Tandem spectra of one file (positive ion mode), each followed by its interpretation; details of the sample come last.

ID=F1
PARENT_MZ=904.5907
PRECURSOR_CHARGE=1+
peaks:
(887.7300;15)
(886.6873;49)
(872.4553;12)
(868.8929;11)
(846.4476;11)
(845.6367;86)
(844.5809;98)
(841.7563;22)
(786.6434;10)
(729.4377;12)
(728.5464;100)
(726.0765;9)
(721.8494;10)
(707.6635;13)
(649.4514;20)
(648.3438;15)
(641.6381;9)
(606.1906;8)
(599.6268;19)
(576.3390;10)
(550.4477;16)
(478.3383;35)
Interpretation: Ion formula probably C47H87NO13P+. Elutes at 50.8 min.

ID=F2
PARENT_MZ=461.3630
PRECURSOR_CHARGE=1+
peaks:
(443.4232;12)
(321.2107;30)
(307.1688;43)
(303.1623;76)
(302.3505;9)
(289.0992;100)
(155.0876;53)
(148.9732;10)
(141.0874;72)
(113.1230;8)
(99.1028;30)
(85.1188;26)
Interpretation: Ion formula probably C29H49O4+. This scan alone may not settle the call. Some main peaks are unassigned, so the spectrum may be mixed. Elutes at 51.2 min.

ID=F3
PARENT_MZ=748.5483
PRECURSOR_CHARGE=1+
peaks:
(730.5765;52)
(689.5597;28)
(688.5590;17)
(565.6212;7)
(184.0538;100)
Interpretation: Ion formula probably C40H79NO9P+. This scan alone may not settle the call. Elutes at 51.4 min.

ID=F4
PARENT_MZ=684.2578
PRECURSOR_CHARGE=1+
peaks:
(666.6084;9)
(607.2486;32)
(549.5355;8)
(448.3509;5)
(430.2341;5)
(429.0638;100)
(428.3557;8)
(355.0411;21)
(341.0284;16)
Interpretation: Likely siloxane background ion. This scan alone may not settle the call. (p = 0.93). Elutes at 51.5 min.

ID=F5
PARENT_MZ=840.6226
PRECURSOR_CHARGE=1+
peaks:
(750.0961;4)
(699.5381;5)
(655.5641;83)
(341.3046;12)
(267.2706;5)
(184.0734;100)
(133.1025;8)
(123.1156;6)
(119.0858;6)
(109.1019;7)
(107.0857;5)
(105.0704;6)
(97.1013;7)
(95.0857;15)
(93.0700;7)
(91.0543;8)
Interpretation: Low-mass fragments fit 119.0858 C9H11+, 109.1019 C8H13+, 105.0704 C8H9+, 97.1013 C7H13+, 95.0857 C7H11+, 93.0700 C7H9+, 91.0543 C7H7+. Formula: undetermined. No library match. Elutes at 51.7 min.

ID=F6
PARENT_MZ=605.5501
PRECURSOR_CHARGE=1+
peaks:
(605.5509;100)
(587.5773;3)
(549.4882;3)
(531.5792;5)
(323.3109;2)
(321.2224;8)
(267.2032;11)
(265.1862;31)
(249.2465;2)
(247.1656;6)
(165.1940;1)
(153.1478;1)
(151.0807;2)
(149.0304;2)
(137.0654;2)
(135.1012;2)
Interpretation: Ion formula C39H73O4+; adduct and structure open. This scan alone may not settle the call. Elutes at 51.8 min.

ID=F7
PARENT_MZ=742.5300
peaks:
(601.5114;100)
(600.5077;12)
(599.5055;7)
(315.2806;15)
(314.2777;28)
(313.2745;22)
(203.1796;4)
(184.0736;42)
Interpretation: Ion formula probably C41H75NO8P+. What was isolated is the M+2 isotope of that ion. (p = 0.84). Elutes at 52.2 min.

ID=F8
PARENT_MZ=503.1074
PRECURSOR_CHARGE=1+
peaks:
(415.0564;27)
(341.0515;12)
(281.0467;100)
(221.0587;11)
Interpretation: Likely siloxane background ion. This scan alone may not settle the call. (p = 0.93). Elutes at 52.4 min.

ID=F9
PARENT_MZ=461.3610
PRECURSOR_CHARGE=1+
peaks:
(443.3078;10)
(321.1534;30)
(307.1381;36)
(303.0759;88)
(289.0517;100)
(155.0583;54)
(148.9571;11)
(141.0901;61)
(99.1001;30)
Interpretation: Ion formula probably C29H49O4+. This scan alone may not settle the call. Some main peaks are unassigned, so the spectrum may be mixed. Elutes at 52.5 min.

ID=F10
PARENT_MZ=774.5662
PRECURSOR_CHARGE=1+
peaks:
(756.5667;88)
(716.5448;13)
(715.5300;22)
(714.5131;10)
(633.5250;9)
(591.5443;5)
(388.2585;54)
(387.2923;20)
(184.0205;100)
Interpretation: Ion formula probably C42H81NO9P+. This scan alone may not settle the call. Elutes at 52.7 min.

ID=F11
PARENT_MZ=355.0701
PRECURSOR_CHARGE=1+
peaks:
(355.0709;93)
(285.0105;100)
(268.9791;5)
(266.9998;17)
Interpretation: Likely siloxane background ion. (p = 0.95). Elutes at 53.0 min.

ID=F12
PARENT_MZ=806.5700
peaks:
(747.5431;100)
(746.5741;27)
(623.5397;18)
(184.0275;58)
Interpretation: Ion formula probably C44H82NNaO8P+. This ion alone may not settle the call. Elutes at 53.1 min.

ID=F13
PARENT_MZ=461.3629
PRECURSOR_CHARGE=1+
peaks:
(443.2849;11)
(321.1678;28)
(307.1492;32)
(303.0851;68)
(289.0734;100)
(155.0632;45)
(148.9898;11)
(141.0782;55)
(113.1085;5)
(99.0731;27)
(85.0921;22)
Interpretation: Ion formula probably C29H49O4+. This scan alone may not settle the call. Some main peaks are unassigned, so the spectrum may be mixed. Elutes at 53.5 min.

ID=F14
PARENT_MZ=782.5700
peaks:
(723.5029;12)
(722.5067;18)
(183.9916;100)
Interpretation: Likely the lipid PC 34:1 (C42H82NO8P, [M+Na]+). This scan alone may not settle the call. (p = 0.83). Elutes at 53.8 min.
Assigned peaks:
- 183.9916 C7H5O4P+•

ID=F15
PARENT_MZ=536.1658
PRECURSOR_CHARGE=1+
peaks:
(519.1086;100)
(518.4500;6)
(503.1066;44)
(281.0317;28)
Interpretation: Likely siloxane background ion. This scan alone may not settle the call. (p = 0.93). Elutes at 53.8 min.

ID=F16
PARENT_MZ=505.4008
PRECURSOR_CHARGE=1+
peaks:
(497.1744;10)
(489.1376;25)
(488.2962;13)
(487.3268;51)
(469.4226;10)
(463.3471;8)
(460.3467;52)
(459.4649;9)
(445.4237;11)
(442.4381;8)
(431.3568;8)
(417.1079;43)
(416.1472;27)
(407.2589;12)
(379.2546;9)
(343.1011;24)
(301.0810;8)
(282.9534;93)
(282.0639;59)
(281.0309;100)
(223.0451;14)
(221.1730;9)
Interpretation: Likely siloxane background ion. This scan alone may not settle the call. (p = 0.93). Elutes at 53.8 min.

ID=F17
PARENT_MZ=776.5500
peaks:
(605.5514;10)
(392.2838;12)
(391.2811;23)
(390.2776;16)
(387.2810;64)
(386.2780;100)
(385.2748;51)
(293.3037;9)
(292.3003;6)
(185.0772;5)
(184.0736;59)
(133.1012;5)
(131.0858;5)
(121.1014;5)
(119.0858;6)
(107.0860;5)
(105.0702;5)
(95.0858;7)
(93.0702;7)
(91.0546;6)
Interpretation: Ion formula C45H77NO7P+; adduct and structure open. Likely class: Glycerophospholipids. What was isolated is the M+2 isotope of that ion. (p = 0.90). Elutes at 53.8 min.

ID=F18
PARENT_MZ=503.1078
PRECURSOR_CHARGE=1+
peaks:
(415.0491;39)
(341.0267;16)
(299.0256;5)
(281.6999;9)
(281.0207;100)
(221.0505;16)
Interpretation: Likely siloxane background ion. This scan alone may not settle the call. (p = 0.93). Elutes at 53.9 min.

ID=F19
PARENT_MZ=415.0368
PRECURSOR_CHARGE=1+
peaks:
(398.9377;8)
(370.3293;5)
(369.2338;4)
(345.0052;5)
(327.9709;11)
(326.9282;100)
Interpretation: Likely inorganic or metal-containing ion. This scan alone may not settle the call. (p = 0.78). Elutes at 53.9 min.

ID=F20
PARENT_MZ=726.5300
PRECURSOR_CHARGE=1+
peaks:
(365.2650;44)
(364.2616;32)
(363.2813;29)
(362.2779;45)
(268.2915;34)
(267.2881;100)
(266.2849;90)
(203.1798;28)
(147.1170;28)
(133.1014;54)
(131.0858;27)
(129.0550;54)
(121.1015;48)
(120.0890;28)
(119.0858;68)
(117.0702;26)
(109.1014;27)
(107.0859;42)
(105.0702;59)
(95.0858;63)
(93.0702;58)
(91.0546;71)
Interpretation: Low-mass fragments fit 147.1170 C11H15+, 133.1014 C10H13+, 131.0858 C10H11+, 129.0550 C6H9O3+, 121.1015 C9H13+, 119.0858 C9H11+, 117.0702 C9H9+, 109.1014 C8H13+, 107.0859 C8H11+, 105.0702 C8H9+, 95.0858 C7H11+, 93.0702 C7H9+, 91.0546 C7H7+. Formula: undetermined. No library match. Elutes at 54.1 min.

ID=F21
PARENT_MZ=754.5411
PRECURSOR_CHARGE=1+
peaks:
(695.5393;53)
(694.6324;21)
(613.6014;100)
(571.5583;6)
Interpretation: Ion formula C42H77NO8P+; adduct and structure open. This scan alone may not settle the call. Some main peaks are unassigned, so the spectrum may be mixed. Elutes at 54.2 min.

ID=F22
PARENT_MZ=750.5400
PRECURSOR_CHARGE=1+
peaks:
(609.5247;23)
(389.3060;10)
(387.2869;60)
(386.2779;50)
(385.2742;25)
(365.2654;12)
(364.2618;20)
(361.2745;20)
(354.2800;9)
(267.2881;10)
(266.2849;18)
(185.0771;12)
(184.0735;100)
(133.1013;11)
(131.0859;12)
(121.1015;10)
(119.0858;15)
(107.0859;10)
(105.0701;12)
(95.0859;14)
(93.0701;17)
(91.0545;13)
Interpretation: Ion formula probably C43H77NO7P+. This scan alone may not settle the call. (p = 0.68). Elutes at 54.3 min.
Assigned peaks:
- 91.0545 C7H7+
- 93.0701 C7H9+
- 95.0859 C7H11+
- 105.0701 C8H9+
- 107.0859 C8H11+
- 119.0858 C9H11+
- 121.1015 C9H13+
- 131.0859 C10H11+
- 133.1013 C10H13+
- 184.0735 C5H15NO4P+
- 266.2849 C18H36N+
- 354.2800 C24H36NO+
- 361.2745 C23H37O3+
- 364.2618 C18H39NO4P+
- 385.2742 C25H37O3+
- 389.3060 C25H41O3+
- 609.5247 C41H69O3+ (C2H8NO4P lost)

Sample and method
Organism or sample type: Mus musculus
Instrument: LTQ Orbitrap Velos
Method: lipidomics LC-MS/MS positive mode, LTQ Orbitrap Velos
Time: 2 days
Material: lung
Study: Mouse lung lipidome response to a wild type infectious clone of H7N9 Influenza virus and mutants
